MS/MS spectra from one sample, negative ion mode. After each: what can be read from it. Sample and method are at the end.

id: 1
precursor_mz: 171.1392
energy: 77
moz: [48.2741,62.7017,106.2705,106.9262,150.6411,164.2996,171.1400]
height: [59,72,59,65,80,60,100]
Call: The ion is C10H19O2-. A better scan would help confirm this. Some main peaks are unassigned, so the spectrum may be mixed. The spectrum may be mixed. Observed at 18.7 min.

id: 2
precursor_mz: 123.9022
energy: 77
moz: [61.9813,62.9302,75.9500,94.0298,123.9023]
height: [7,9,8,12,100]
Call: Reads as inorganic or metal-containing ion. Observed at 15.8 min.

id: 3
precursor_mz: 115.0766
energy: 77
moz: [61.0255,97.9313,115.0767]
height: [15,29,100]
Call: The ion is C6H11O2-. A better scan would help confirm this. Observed at 19.8 min.

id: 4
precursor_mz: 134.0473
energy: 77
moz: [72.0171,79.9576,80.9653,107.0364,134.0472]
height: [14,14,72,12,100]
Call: The ion is C5H4N5-. The spectrum may be mixed. Observed at 17.6 min.

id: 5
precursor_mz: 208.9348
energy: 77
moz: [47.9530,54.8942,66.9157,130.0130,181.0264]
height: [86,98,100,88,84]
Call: Reads as inorganic or metal-containing ion. Observed at 19.5 min.

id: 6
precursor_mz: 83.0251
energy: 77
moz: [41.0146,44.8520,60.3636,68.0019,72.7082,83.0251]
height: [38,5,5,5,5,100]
ion: [null,null,null,"C2N2O-•",null,"C3H3N2O- precursor"]
Call: Likely formula C3H4N2O ([M-H]-, ion C3H3N2O-). Observed at 18.4 min.
Ranked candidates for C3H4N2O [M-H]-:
N-cyanoacetamide, CC(=O)NC#N 43%
not listed 57%

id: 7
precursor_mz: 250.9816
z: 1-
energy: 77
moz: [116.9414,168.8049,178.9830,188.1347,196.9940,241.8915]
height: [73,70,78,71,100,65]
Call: Reads as inorganic or metal-containing ion. Observed at 16.2 min.

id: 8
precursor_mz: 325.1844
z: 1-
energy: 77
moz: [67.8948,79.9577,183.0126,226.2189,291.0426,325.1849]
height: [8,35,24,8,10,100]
ion: [null,null,"C8H7O3S-",null,null,"C18H29O3S- precursor"]
Call: Likely formula C18H30O3S ([M-H]-, ion C18H29O3S-). Class: Benzene and substituted derivatives. Observed at 19.9 min.
Ranked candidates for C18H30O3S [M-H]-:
2-dodecylbenzenesulfonic acid, CCCCCCCCCCCCc1ccccc1S(=O)(=O)O 41%
Dodecylbenzenesulfonic acid, CCCCCCCCCCCCc1ccc(S(=O)(=O)O)cc1 6%
3-dodecylbenzenesulfonic acid, CCCCCCCCCCCCc1cccc(S(=O)(=O)O)c1 5%
4-dodecan-3-ylbenzenesulfonic acid, CCCCCCCCCC(CC)c1ccc(S(=O)(=O)O)cc1 5%
not listed 43%

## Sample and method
Organism: Escherichia coli
Acquired on: Thermo Orbitrap Exploris 240
This injection: time: 2 h; treatment: untreated growth control; material: bacterial cell pellet; strain: clinical isolate; sample source: E coli bacteria medium supernatant; timepoint: 2h
Data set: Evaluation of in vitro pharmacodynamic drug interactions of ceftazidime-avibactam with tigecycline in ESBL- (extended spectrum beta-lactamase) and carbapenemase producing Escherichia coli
